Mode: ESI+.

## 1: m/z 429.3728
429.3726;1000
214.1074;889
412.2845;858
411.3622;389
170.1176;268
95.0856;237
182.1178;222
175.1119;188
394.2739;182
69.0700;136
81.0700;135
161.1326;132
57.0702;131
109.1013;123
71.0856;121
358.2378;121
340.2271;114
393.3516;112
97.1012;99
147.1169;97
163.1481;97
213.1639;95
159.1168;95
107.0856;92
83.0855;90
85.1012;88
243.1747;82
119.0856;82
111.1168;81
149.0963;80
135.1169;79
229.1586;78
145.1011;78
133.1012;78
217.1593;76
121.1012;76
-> C29H49O2+; most likely C29H48O2 as [M+H]+. No structure assigned. RT = 9.4 min

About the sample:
Species: Alternaria
Mass spectrometer: Q Exactive
Material: fungal culture extract
Method: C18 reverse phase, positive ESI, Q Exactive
Extract: ethyl acetate
Time: 3 weeks
Study: Chemical and Genetic Fungal Diversity
Accession: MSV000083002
